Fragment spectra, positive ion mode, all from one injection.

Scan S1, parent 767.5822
strong (>30%): 357.2796 [C24H37O2+]
medium (5-30%): 730.5477 729.5481 713.5518 [C48H73O4+ (loss of 3 H2O)] 373.2734 [C24H37O3+] 358.2834 355.2636 [C24H35O2+] 339.2665 [C24H35O+] 161.1306
weak (<5%): 747.5534 731.5588 [C48H75O5+ (loss of 2 H2O)] 375.2916 359.2856 356.2670 337.2517 309.2575 [C23H33+] 261.1902 215.1778 [C16H23+] 201.1642 [C15H21+] 149.1318 [C11H17+] 135.1153
Annotation: Likely formula C48H78O7 ([M+H]+, ion C48H79O7+). RT = 426 s.
Ranked candidates for C48H78O7 [M+H]+: CC(CCC(=O)OC1CCC2(C)C(CCC3C2CC(O)C2(C)C(C(C)CCC(=O)O)CCC32)C1)C1CCC2C3CCC4CC(O)CCC4(C)C3CC(O)C12C, p=0.11 | CC(CCC(=O)OC1CCC2(C)C(C1)CC(O)C1C2CCC2(C)C(C(C)CCC(=O)O)CCC12)C1CCC2C3C(O)CC4CC(O)CCC4(C)C3CCC12C, p=0.05 | not listed, p=0.84

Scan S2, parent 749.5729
strong (>30%): 357.2808 [C24H37O2+]
medium (5-30%): 714.5514 358.2830 339.2708 247.1683 [C16H23O2+] 243.2078 229.1995 225.1557 203.1781 [C15H23+] 201.1663 181.1280 167.1072 [C10H15O2+] 149.1359 121.1017 [C9H13+] 109.1032 107.0850 [C8H11+]
weak (<5%): 731.5705 713.5328 410.2973 375.2887 357.2066 263.2011 [C17H27O2+] 261.1892 249.1826 222.1579 221.1455 216.1952 208.1596 199.1642 196.1401 189.1631 161.1290 95.0834 93.0774
Annotation: Ion formula probably C48H77O6+. RT = 426 s

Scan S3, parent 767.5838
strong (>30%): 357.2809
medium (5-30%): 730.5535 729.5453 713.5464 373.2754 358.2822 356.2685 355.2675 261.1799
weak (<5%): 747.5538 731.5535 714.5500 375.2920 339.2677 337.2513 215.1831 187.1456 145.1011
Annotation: Ion formula probably C48H79O7+. This spectrum alone may not be enough to confirm it. RT = 427 s

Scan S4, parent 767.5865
strong (>30%): 729.5515 358.2845 357.2802 [C24H37O2+]
medium (5-30%): 730.5447 714.5499 713.5378 [C44H73O7+ (loss of C4H6)] 375.2936 373.2791 355.2562 339.2705 310.2688 261.1871 247.1772 175.1464 147.1152 135.1186 133.1025 119.0857 [C9H11+]
weak (<5%): 731.5737 482.8666 357.6687 243.2060 221.1554 221.1076 216.1821 213.0122 201.1703 199.1535 195.1377 [C12H19O2+] 191.1040 166.0893 161.1210 159.1152 146.1056 107.0883 93.0689
Annotation: [M+H]+ of C48H78O7; a weak lead is CC(CCC(=O)OC1CCC2(C)C(CCC3C2CC(O)C2(C)C(C(C)CCC(=O)O)CCC32)C1)C1CCC2C3CCC4CC(O)CCC4(C)C3CC(O)C12C or something close to it. A better scan would help confirm this. RT = 428 s.
Ranked candidates for C48H78O7 [M+H]+: CC(CCC(=O)OC1CCC2(C)C(C1)CC(O)C1C2CCC2(C)C(C(C)CCC(=O)O)CCC12)C1CCC2C3C(O)CC4CC(O)CCC4(C)C3CCC12C, p=0.10 | CC(CCC(=O)OC1CCC2(C)C(CCC3C2CC(O)C2(C)C(C(C)CCC(=O)O)CCC32)C1)C1CCC2C3CCC4CC(O)CCC4(C)C3CC(O)C12C, p=0.07 | CC(CCC(=O)O)C1CCC2C3C(O)CC4CC(OC(=O)CCC(C)C5CCC6C7CCC8CC(O)CCC8(C)C7CC(O)C56C)CCC4(C)C3CCC12C, p=0.03 | CC(CCC(=O)OC1CCC2(C)C(C1)CC(O)C1C2CCC2(C)C(C(C)CCC(=O)O)CCC12)C1CCC2C3CC(O)C4CC(O)CCC4(C)C3CCC12C, p=0.03 | CC(CCC(=O)OC1CC2CC(O)CCC2(C)C2CCC3(C)C(C(C)CCC(=O)O)CCC3C12)C1CCC2C3C(O)CC4CC(O)CCC4(C)C3CCC12C, p=0.03 | not listed, p=0.74

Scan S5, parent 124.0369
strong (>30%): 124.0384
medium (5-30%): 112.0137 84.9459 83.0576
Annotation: Ion formula probably C4H7NNaO2+. A better scan would help confirm this. RT = 436 s

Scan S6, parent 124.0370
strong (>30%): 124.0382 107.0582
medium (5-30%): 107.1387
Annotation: Ion formula probably C4H7NNaO2+. A better scan would help confirm this. RT = 440 s

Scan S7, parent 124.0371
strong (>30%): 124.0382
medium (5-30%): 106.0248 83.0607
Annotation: Ion formula probably C4H7NNaO2+. A better scan would help confirm this. RT = 441 s

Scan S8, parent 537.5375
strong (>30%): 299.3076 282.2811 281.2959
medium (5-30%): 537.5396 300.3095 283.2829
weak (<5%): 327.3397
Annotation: Ion formula C34H69N2O2+; adduct and structure open. A better scan would help confirm this. RT = 448 s

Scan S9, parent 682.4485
strong (>30%): 528.3925 527.3889 [C37H51O2+] 423.3596 [C30H47O+] 405.3572 [C23H49O5+] 203.1805 [C15H23+] 201.1674 189.1644 [C14H21+] 185.1326 [C14H17+] 147.1184 138.0569 121.1029 120.0433 [C7H6NO+] 109.1014 [C8H13+]
medium (5-30%): 542.3962 424.3727 406.3615 227.1823 215.1804 [C16H23+] 213.1654 187.1523 177.1658 175.1550 173.1290 171.1182 161.1326 [C12H17+] 159.1163 [C12H15+] 149.1262 135.1140 133.1056 129.0743 123.1199 119.0845 [C9H11+] 107.0844 [C8H11+] 105.0693 [C8H9+] 99.0821 95.0838
Annotation: [M+H]+ of C44H59NO5; a weak lead is 7-Epizucchini factor A, CC1(COC(=O)c2ccccc2)CCC2(C)CCC3(C)C4=C(CCC3(C)C2C1)C1(C)CCC(OC(=O)c2ccc(N)cc2)C(C)(C)C1CC4O or something close to it. A better scan would help confirm this. RT = 451 s.
Ranked candidates for C44H59NO5 [M+H]+: 7-Epizucchini factor A, CC1(COC(=O)c2ccccc2)CCC2(C)CCC3(C)C4=C(CCC3(C)C2C1)C1(C)CCC(OC(=O)c2ccc(N)cc2)C(C)(C)C1CC4O, p=0.30 | not listed, p=0.70

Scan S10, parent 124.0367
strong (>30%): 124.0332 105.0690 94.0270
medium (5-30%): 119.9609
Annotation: Ion formula probably C4H7NNaO2+. RT = 455 s

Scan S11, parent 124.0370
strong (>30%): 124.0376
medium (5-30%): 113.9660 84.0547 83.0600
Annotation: Ion formula probably C4H7NNaO2+. A better scan would help confirm this. RT = 456 s

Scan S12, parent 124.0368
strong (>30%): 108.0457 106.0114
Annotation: Ion formula probably C4H7NNaO2+. A better scan would help confirm this. RT = 457 s

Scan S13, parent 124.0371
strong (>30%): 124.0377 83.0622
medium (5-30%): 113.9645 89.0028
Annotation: Ion formula probably C4H7NNaO2+. A better scan would help confirm this. RT = 460 s

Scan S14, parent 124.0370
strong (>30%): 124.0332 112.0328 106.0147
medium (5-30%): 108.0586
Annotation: Ion formula probably C4H7NNaO2+. A better scan would help confirm this. RT = 460 s

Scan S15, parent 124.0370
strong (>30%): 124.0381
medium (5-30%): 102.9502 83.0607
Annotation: Ion formula probably C4H7NNaO2+. A better scan would help confirm this. RT = 464 s
